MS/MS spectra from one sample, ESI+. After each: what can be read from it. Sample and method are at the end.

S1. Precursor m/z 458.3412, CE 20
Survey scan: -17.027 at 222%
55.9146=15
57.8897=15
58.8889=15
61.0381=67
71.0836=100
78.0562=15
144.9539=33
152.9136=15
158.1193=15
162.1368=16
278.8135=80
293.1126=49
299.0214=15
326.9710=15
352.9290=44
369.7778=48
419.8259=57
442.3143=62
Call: Ion formula probably C25H48NO6+. This ion alone may not settle the call. Much of the strong signal is not assigned to this ion. Elutes at 21.7 min.

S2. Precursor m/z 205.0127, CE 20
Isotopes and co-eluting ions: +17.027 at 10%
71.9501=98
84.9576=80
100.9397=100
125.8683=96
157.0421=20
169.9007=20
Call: Reads as inorganic or metal-containing ion. (p = 0.65). Elutes at 21.8 min.

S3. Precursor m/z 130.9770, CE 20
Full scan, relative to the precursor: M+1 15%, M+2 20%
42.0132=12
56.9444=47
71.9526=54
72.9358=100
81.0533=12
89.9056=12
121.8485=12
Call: Reads as inorganic or metal-containing ion. (p = 0.65). Elutes at 21.7 min.

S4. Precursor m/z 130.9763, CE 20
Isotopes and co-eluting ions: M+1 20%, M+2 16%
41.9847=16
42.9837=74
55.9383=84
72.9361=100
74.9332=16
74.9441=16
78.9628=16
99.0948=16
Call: Reads as inorganic or metal-containing ion. (p = 0.65). Elutes at 21.7 min.

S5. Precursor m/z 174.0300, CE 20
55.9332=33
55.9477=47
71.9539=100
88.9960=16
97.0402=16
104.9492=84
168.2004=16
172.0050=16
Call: Reads as inorganic or metal-containing ion. (p = 0.65) The spectrum may be mixed. Elutes at 21.8 min.

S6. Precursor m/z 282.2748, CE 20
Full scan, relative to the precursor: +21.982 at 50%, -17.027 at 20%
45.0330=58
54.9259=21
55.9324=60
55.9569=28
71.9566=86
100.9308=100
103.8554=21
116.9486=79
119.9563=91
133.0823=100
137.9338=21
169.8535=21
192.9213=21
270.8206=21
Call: Ion formula probably C18H36NO+. A better scan would help confirm this. Much of the strong signal is not assigned to this ion. Elutes at 21.7 min.

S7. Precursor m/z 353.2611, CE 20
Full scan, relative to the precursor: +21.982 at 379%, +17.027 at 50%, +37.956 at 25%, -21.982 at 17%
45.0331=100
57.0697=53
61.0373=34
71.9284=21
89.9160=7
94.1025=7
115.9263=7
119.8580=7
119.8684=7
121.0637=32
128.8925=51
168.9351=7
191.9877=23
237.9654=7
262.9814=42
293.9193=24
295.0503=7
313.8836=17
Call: By mass alone: 57.0697 C4H9+, 45.0331 C2H5O+. No formula scored well. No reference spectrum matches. Elutes at 21.7 min.

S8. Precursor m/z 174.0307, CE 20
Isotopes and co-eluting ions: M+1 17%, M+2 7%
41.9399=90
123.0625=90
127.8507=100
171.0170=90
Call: Reads as inorganic or metal-containing ion. A better scan would help confirm this. (p = 0.76). Elutes at 21.7 min.

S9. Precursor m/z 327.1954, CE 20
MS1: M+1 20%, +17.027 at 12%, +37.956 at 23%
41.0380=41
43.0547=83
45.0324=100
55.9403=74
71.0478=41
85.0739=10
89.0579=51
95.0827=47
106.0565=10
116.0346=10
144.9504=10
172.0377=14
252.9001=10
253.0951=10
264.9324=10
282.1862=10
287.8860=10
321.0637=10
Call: By mass alone: 89.0579 C4H9O2+, 85.0739 C4H9N2+, 45.0324 C2H5O+, 43.0547 C3H7+, 41.0380 C3H5+. Possible markers: 89.0579 (polyethylene glycol unit). No formula scored well. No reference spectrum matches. Elutes at 21.7 min.

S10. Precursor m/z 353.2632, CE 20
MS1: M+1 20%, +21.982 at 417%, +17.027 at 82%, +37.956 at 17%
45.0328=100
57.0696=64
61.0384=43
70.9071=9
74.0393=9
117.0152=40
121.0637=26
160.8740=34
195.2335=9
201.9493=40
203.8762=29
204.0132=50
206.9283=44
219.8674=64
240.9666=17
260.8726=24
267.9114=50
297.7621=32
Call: By mass alone: 57.0696 C4H9+, 45.0328 C2H5O+. No formula scored well. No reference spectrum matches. Elutes at 21.8 min.

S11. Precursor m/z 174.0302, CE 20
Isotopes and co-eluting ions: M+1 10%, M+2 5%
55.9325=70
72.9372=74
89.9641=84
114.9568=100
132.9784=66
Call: Reads as inorganic or metal-containing ion. (p = 0.65). Elutes at 21.8 min.

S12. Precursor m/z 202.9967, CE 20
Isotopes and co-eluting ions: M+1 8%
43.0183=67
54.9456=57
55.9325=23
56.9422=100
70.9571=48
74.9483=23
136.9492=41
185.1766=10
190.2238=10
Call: Reads as inorganic or metal-containing ion. (p = 0.65). Elutes at 21.8 min.

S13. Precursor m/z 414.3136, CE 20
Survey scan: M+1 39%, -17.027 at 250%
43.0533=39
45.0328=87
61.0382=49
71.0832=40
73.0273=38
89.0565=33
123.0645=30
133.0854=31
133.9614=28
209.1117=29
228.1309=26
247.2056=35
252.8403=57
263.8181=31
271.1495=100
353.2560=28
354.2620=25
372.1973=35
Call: Ion formula probably C23H44NO5+. A better scan would help confirm this. Much of the strong signal is not assigned to this ion. Elutes at 21.7 min.

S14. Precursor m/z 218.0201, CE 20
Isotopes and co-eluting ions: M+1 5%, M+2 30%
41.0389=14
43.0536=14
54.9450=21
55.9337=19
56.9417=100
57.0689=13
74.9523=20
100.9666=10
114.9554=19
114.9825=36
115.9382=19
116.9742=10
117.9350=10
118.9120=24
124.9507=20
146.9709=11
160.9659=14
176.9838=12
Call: Reads as inorganic or metal-containing ion. (p = 0.65). Elutes at 21.8 min.

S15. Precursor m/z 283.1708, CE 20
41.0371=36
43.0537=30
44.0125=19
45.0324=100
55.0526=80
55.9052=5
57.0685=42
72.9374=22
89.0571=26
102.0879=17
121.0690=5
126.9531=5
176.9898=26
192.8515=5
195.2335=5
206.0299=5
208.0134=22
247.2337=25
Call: By mass alone: 57.0685 C4H9+, 55.0526 C4H7+, 45.0324 C2H5O+, 43.0537 C3H7+, 41.0371 C3H5+. Tentative formulas, best first: C16H27O2S+ (score 0.21, explains 45%); C12H27O7+ (score 0.10, explains 42%). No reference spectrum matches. The spectrum may be mixed. Elutes at 21.8 min.

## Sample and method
Organism or sample type: Homo sapiens
Acquired on: Bruker TIMS tof MS
This injection: material: urine; extract: untreated raw urine; factor: Metabolite peak Area; sample source: Urine
Dataset: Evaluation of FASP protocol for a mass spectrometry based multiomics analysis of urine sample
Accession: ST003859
